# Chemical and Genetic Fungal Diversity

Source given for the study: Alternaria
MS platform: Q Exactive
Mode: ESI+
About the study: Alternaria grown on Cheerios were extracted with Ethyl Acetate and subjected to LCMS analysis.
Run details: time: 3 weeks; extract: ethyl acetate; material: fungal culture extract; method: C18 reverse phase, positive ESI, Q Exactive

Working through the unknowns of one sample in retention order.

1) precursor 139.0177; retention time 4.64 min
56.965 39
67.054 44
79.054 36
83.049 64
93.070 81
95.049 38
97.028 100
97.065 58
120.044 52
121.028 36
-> Probably not a sample metabolite as such: calcium adduct ion, CaC4H7N2O+. This scan alone may not settle the call. Confidence 0.77.

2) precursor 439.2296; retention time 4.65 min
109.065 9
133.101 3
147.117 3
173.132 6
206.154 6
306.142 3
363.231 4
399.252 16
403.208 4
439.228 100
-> Mass differences fit 2 H2O to 403.208. Small ions: 173.132 C13H17+, 147.117 C11H15+, 133.101 C10H13+, 109.065 C7H9O+. Formula: undetermined. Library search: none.

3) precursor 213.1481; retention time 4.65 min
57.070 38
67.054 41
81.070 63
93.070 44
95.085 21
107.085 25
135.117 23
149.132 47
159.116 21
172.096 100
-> Composition C12H21O3+; not identified further. Confidence 1.00.
Fragment ions: 159.116: C12H15+ (3 H2O lost) | 149.132: C11H17+ (CH2O2 + H2O lost) | 135.117: C10H15+ (C2H6O3 lost) | 107.085: C8H11+ | 95.085: C7H11+ | 93.070: C7H9+ | 81.070: C6H9+ | 67.054: C5H7+ | 57.070: C4H9+

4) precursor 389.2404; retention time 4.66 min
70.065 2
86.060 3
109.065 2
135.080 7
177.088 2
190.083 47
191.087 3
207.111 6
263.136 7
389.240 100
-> C20H34N2NaO4+; most likely C20H34N2O4 as [M+Na]+. No structure assigned. Confidence 0.81.
Fragment ions: 389.240: precursor | 263.136: C12H20N2NaO3+ | 190.083: C9H13NNaO2+ | 135.080: C9H11O+ | 109.065: C7H9O+ | 86.060: C4H8NO+ | 70.065: C4H8N+

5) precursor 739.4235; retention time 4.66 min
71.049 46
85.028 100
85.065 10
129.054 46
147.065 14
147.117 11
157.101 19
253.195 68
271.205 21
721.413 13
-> Tentatively CC1OC(OC2C(OC3CCC4(C)C(=CCC5C4CCC4(C)C5CC5OC6(CCC(CO)CO6)C(C)C54)C3)OC(CO)C(O)C2O)C(O)C(O)C1O or a related isomer (C39H62O13, [M+H]+). Confidence 0.52.
Fragment ions: 721.413: C39H61O12+ (H2O lost) | 271.205: C19H27O+ | 253.195: C19H25+ | 157.101: C12H13+ | 147.117: C11H15+ | 147.065: C6H11O4+ | 129.054: C6H9O3+ | 85.065: C5H9O+ | 85.028: C4H5O2+ | 71.049: C4H7O+

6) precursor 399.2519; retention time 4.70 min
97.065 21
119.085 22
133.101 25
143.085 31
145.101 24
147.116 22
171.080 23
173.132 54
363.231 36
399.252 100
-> Mass differences fit 2 H2O to 363.231. Small ions: 173.132 C13H17+, 147.116 C11H15+, 145.101 C11H13+, 143.085 C11H11+, 133.101 C10H13+, 119.085 C9H11+, 97.065 C6H9O+. Formula: undetermined. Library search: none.

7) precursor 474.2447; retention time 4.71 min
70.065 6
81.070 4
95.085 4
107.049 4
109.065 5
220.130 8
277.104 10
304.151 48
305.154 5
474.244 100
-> Tentative composition C24H37NNaO7+. Confidence 0.61.
Fragment ions: 474.244: precursor | 304.151: C15H23NNaO4+ | 277.104: C13H18NaO5+ | 220.130: C11H19NNaO2+ | 109.065: C7H9O+ | 107.049: C7H7O+ | 95.085: C7H11+ | 81.070: C6H9+ | 70.065: C4H8N+

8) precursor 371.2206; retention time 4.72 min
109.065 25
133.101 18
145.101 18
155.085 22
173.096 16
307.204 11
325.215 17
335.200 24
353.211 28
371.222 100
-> Mass differences fit H2O to 353.211, 2 H2O to 335.200, CH2O2 to 325.215, CH2O2 + H2O to 307.204. Small ions: 155.085 C12H11+, 145.101 C11H13+, 133.101 C10H13+, 109.065 C7H9O+. Formula: undetermined. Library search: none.

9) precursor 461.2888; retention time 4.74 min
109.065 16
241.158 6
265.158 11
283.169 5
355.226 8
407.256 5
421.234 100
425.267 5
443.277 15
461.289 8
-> Composition C27H41O6+; not identified further. This scan alone may not settle the call. Much of the strong signal is not assigned to this ion.

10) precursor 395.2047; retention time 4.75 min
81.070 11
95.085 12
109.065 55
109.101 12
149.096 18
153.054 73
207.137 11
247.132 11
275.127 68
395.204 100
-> Small ions: 153.054 C8H9O3+, 149.096 C10H13O+, 109.101 C8H13+, 109.065 C7H9O+, 95.085 C7H11+, 81.070 C6H9+. Formula: undetermined. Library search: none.

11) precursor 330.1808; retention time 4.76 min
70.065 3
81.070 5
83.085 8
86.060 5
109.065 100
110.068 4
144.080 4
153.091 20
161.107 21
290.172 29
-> Small ions: 161.107 C10H13N2+, 109.065 C7H9O+, 86.060 C4H8NO+, 83.085 C6H11+. Tentative formulas, best first: C18H24N3O3+ 0.16. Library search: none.

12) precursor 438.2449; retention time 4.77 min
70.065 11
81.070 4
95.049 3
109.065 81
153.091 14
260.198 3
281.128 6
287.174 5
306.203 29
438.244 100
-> Tentative composition C21H37NNaO7+. This scan alone may not settle the call. Confidence 0.80.
Fragment ions: 438.244: precursor | 306.203: C16H29NNaO3+ | 153.091: C9H13O2+ | 109.065: C7H9O+ | 81.070: C6H9+ | 70.065: C4H8N+

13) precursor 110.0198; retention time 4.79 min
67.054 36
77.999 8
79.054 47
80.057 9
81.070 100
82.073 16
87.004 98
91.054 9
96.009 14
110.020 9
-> Formula: undetermined. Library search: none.

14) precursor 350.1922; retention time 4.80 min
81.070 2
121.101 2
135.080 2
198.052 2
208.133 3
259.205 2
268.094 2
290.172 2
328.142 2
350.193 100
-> Tentative composition C17H29NNaO5+. Another ion of the same compound would help confirm this. Confidence 0.78.
Fragment ions: 350.193: precursor | 290.172: C15H25NNaO3+ (C2H4O2 lost) | 208.133: C12H18NO2+ | 198.052: C9H10O5+• | 135.080: C9H11O+ | 121.101: C9H13+ | 81.070: C6H9+

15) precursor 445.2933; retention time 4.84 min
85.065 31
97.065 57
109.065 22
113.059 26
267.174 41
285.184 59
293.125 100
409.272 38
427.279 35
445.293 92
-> Tentative composition C27H41O5+. Confidence 0.87.
Fragment ions: 445.293: precursor | 409.272: C27H37O3+ (2 H2O lost) | 285.184: C19H25O2+ | 267.174: C19H23O+ | 113.059: C6H9O2+ | 109.065: C7H9O+ | 97.065: C6H9O+ | 85.065: C5H9O+
Structure candidates for C27H40O5 [M+H]+, most likely first: Diosbulbisin b, CC1C2(CCC(C)(O)CO2)OC2CC3C4CCC5=CC(=O)CCC5(C)C4CCC3(C)C21O 0.14 | Diosbulbisin c, CC1C2(CCC(C)(CO)O2)OC2CC3C4CCC5=CC(=O)CCC5(C)C4CCC3(C)C21O 0.10 | not listed 0.76
